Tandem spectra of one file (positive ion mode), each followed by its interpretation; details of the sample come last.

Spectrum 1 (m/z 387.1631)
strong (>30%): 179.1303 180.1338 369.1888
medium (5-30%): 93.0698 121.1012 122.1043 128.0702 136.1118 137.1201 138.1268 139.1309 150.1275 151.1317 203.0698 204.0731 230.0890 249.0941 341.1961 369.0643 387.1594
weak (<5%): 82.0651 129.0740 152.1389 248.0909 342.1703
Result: Small ions: 150.1275 C10H16N+, 136.1118 C9H14N+, 128.0702 C6H10NO2+, 121.1012 C9H13+, 93.0698 C7H9+. No confident formula. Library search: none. Observed at 5.3 min.

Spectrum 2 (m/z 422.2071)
strong (>30%): 255.1013 [C16H15O3+ loss of C8H13N3O] 297.1118 [C18H17O4+ loss of C6H11N3] 354.1696 [C21H24NO4+ loss of C3H4N2]
medium (5-30%): 296.1277 [C18H18NO3+ loss of C6H10N2O] 422.2069 [precursor]
Result: [M+H]+ of C24H27N3O4; a weak lead is Cc1oc2c(C)c3oc(=O)c(CCC(=O)NCCCn4ccnc4)c(C)c3cc2c1C or something close to it. Likely class: Coumarins and derivatives. Observed at 5.3 min.
Ranked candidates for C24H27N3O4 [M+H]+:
- Cc1oc2c(C)c3oc(=O)c(CCC(=O)NCCCn4ccnc4)c(C)c3cc2c1C 0.23
- something else 0.77

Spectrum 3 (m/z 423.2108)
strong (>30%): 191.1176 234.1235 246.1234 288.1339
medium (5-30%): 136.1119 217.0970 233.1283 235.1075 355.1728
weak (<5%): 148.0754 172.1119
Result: Ion C24H28N3O4+, likely [M+H]+ of C24H27N3O4; structure open. Likely class: Coumarins and derivatives. The selected precursor is its M+1 isotope peak. Observed at 5.4 min.

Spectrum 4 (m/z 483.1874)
strong (>30%): 132.0807 [C9H10N+] 187.0865 [C11H11N2O+] 211.0840 [C11H12N2NaO+] 483.1884 [precursor]
medium (5-30%): 121.0646 [C8H9O+] 130.0650 [C9H8N+] 159.0914 [C10H11N2+] 318.1596 [C20H23NaO2+•] 324.1705 346.1550
weak (<5%): 91.0543 [C7H7+] 138.0909 [C8H12NO+] 168.0422 [C9H7NNaO+] 213.1009 250.1227 [C17H16NO+] 254.1024 [C12H16NO5+] 255.0603 278.1179 [C18H16NO2+] 307.1447 409.1404 [C25H22NaO4+ loss of C2H6N2O]
Result: Ion C27H28N2NaO5+, likely [M+Na]+ of C27H28N2O5; structure open. Likely class: Lupin alkaloids. Observed at 5.4 min.
Ranked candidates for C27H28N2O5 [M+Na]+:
- Cc1c(OC(C)C(=O)N2CC3CC(C2)c2cccc(=O)n2C3)ccc2c3c(c(=O)oc12)CCC3 0.13
- CC(Oc1ccc2c3c(c(=O)oc2c1)CCCC3)C(=O)N1CC2CC(C1)c1cccc(=O)n1C2 (in silico) 0.05
- Cc1cc(OC(C)C(=O)N2CC3CC(C2)c2cccc(=O)n2C3)c2c3c(c(=O)oc2c1)CCC3 (in silico) 0.04
- something else 0.78

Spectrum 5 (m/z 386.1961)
strong (>30%): 121.1011 [C9H13+] 137.1199 138.1277 [C9H16N+] 179.1303 [C11H17NO+•] 368.1855 [C22H26NO4+ loss of H2O]
medium (5-30%): 82.0651 [C5H8N+] 93.0699 [C7H9+] 128.0704 [C6H10NO2+] 130.0859 [C6H12NO2+] 136.1119 [C9H14N+] 142.0860 [C7H12NO2+] 150.1276 [C10H16N+] 151.1351 170.0813 [C8H12NO3+] 178.1225 [C11H16NO+] 203.0703 [C12H11O3+ loss of C10H17NO2] 229.0864 [C14H13O3+ loss of C8H15NO2] 231.0650 [C13H11O4+ loss of C9H17NO] 248.0921 [C13H14NO4+ loss of C9H14O] 340.1915 [C21H26NO3+ loss of CH2O2] 358.1648 [C20H24NO5+ loss of C2H4]
weak (<5%): 79.0543 [C6H7+] 84.0806 [C5H10N+] 201.0907 [C13H13O2+ loss of C9H15NO3] 257.0800 [C15H13O4+ loss of C7H15NO]
Result: [M+H]+ of C22H27NO5; probably Cc1c(C)c2ccc(OCC(=O)N3CCC4(O)CCCCC4C3)cc2oc1=O or a near isomer. Likely class: Coumarins and derivatives. Observed at 5.4 min.

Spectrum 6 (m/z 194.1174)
strong (>30%): 135.0439 [C8H7O2+ loss of C3H9N] 194.1174 [precursor]
medium (5-30%): 58.0656 [C3H8N+ loss of C8H8O2]
weak (<5%): 107.0490 [C7H7O+ loss of C4H9NO]
Result: [M]+ of C11H16NO2; a weak lead is (4-carboxyphenyl)methyl-trimethylazanium, C[N+](C)(C)Cc1ccc(C(=O)O)cc1 or something close to it. Observed at 5.4 min.
Ranked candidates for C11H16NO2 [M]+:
- (4-carboxyphenyl)methyl-trimethylazanium, C[N+](C)(C)Cc1ccc(C(=O)O)cc1 0.35
- (3-carboxyphenyl)methyl-trimethylazanium, C[N+](C)(C)Cc1cccc(C(=O)O)c1 0.06
- something else 0.59

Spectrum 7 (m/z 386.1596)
strong (>30%): 121.1011 [C9H13+] 128.0703 [C6H10NO2+] 137.1197 138.1275 [C9H16N+] 179.1304 [C11H17NO+•] 368.1855 386.1586 [precursor]
medium (5-30%): 82.0653 [C5H8N+] 93.0699 [C7H9+] 112.0755 [C6H10NO+] 130.0861 [C6H12NO2+] 136.1123 [C9H14N+] 142.0867 [C7H12NO2+] 150.1278 [C10H16N+] 151.1353 170.0810 [C8H12NO3+] 201.0905 [C13H13O2+ loss of C8H11NO4] 203.0699 [C12H11O3+ loss of C9H13NO3] 229.0853 [C14H13O3+ loss of C7H11NO3] 231.0656 [C13H11O4+ loss of C8H13NO2] 248.0910 [C13H14NO4+ loss of C8H10O2] 257.0801 [C15H13O4+ loss of C6H11NO2] 340.1902 358.1637 [C20H24NO5+ loss of CO]
weak (<5%): 79.0543 [C6H7+]
Result: Ion formula probably C21H24NO6+. Observed at 5.4 min.
Ranked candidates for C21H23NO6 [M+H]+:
- O=C(O)C1CCN(C(=O)COc2ccc3c4c(c(=O)oc3c2)CCCC4)CC1 0.40
- something else 0.60

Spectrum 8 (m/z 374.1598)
strong (>30%): 70.0654 [C4H8N+ pyrrolinium (proline/pyrrolidine immonium)] 128.0705 [C6H10NO2+] 231.1016 [C14H15O3+ (*COc1ccc2c(CCC)cc(=O)oc2c1C)] 300.1589 [C18H22NO3+ loss of C2H2O3] 374.1595 [precursor]
medium (5-30%): 82.0653 [C5H8N+] 83.0729 100.0755 [C5H10NO+] 112.0759 [C6H10NO+] 116.0706 [C5H10NO2+ (*N1CCCC1C(=O)O)] 157.0734 203.1062 [C13H15O2+ (*c1ccc2c(CCC)cc(=O)oc2c1C)] 219.1015 [C13H15O3+ (*Oc1ccc2c(CCC)cc(=O)oc2c1C)] 328.1541 [C19H22NO4+ loss of CH2O2]
weak (<5%): 98.0600 [C5H8NO+] 173.0958 [C12H13O+] 259.0977 302.9630
Result: [M+H]+ of C20H23NO6, probably CCCc1cc(=O)oc2c(C)c(OCC(=O)N3CCCC3C(=O)O)ccc12. Likely class: Carboxylic acids and derivatives. Observed at 5.5 min.
Ranked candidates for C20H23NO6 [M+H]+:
- CCCc1cc(=O)oc2c(C)c(OCC(=O)N3CCCC3C(=O)O)ccc12 0.74
- something else 0.26

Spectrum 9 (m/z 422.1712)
strong (>30%): 257.0919 [C14H13N2O3+ (*C(=O)CCN1C(=O)C2Cc3ccccc3CN2C1=O)]
medium (5-30%): 55.0183 [C3H3O+] 132.0807 [C9H10N+] 187.0865 [C11H11N2O+] 203.0813 [C11H11N2O2+ (*N1C(=O)C2Cc3ccccc3CN2C1=O)] 233.0921 [C12H13N2O3+ loss of C11H11NO2] 255.1015 [C16H15O3+ loss of C7H9N3O2] 354.1697 [C21H24NO4+ loss of C2N2O]
Result: [M+H]+ of C23H23N3O5, probably O=C(CCN1C(=O)C2Cc3ccccc3CN2C1=O)NC(Cc1ccccc1)C(=O)O. Likely class: Carboxylic acids and derivatives. Observed at 5.5 min.
Ranked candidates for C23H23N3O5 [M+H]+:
- O=C(CCN1C(=O)C2Cc3ccccc3CN2C1=O)NC(Cc1ccccc1)C(=O)O 0.85
- something else 0.15

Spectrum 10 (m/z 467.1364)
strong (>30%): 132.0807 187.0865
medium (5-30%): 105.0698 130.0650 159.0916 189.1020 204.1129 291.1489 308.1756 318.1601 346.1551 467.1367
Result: Small ions: 159.0916 C10H11N2+, 132.0807 C9H10N+, 130.0650 C9H8N+, 105.0698 C8H9+. Possible markers: 159.0916 (tryptophan immonium), 130.0650 (indole methylene). No confident formula. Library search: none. Observed at 5.5 min.

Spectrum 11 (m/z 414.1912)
strong (>30%): 140.1070 [C8H14NO+] 194.1171 [C11H16NO2+] 203.0699 [C12H11O3+ (*Oc1ccc2c3c(c(=O)oc2c1)CCC3)] 229.0859 [C14H13O3+ (*C(C)Oc1ccc2c3c(c(=O)oc2c1)CCC3)] 368.1856 [C22H26NO4+ loss of CH2O2]
medium (5-30%): 56.0502 [C3H6N+] 95.0855 [C7H11+] 112.1123 [C7H14N+] 145.1738 167.1310 274.1075 [C15H16NO4+ (*NC(=O)C(C)Oc1ccc2c3c(c(=O)oc2c1)CCC3)]
Result: [M+H]+ of C23H27NO6, probably CC(Oc1ccc2c3c(c(=O)oc2c1)CCC3)C(=O)NCC1CCC(C(=O)O)CC1. Likely class: Coumarins and derivatives. Observed at 5.5 min.
Ranked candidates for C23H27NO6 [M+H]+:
- CC(Oc1ccc2c3c(c(=O)oc2c1)CCC3)C(=O)NCC1CCC(C(=O)O)CC1 0.76
- something else 0.24

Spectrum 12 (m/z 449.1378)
strong (>30%): 376.0485 [C17H14NO7S+ loss of C4H11N]
medium (5-30%): 83.0505 151.0211 [C8H7OS+] 209.0805 [C11H13O4+] 221.0807 [C12H13O4+] 346.0375 [C16H12NO6S+ loss of C5H13NO] 432.1110 [C21H22NO7S+ loss of NH3] 449.1377 [precursor]
Result: Ion formula probably C21H25N2O7S+. Observed at 5.6 min.
Ranked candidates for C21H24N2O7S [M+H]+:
- CC1(C)CC(=O)c2c(O)cc(OCC(=O)NCCc3ccc(S(N)(=O)=O)cc3)cc2O1 0.30
- something else 0.70

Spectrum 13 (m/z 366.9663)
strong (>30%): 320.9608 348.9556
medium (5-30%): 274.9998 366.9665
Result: Likely inorganic or metal-containing ion. Observed at 5.6 min.

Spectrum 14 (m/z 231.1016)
strong (>30%): 175.0752 [C11H11O2+ loss of C3H4O] 185.1323 231.1016 [precursor]
medium (5-30%): 84.9597 91.0542 [C7H7+ loss of C7H8O3] 95.0855 [C7H11+ loss of C7H4O3] 105.0696 [C8H9+ loss of C6H6O3] 112.1118 129.0696 [C10H9+ loss of C4H6O3] 129.1383 131.0855 [C10H11+ loss of C4H4O3] 143.0854 [C11H11+ loss of C3H4O3] 145.1011 [C11H13+ loss of C3H2O3] 147.0801 [C10H11O+ loss of C4H4O2] 157.1011 [C12H13+ loss of C2H2O3] 157.1330 159.1163 [C12H15+ loss of C2O3] 161.0961 [C11H13O+ loss of C3H2O2] 166.0307 171.0809 [C12H11O+ loss of C2H4O2] 171.1164 173.0958 [C12H13O+ loss of C2H2O2] 175.0151 189.0900 [C12H13O2+ loss of C2H2O] 189.1275 195.1179 203.1426 213.1282
Result: Ion formula probably C14H15O3+. Possibly formed in the source. Observed at 5.7 min.

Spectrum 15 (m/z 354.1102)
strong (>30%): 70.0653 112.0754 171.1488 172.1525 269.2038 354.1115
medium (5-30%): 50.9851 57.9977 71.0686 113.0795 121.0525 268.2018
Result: Composition C18H21KNO4+; not identified further. This ion alone may not settle the call. Observed at 5.7 min.

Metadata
Instrument: Q Exactive
Study design: A mixture of natural products from an NIH library was exposed to UV light and compared with the unexposed mixture. Acetonitrile solvent blanks were run alongside. The aim is to track photochemical transformation of the compounds.
Preparation in this study: Natural product library mixture, with and without UV exposure, analysed by LC-MS on a Q Exactive.
Sample metadata: material: natural products mixture; treatment: no UV (control)
Project: NIH Natural products mixture exposed to UV light
Keywords: Natural Products
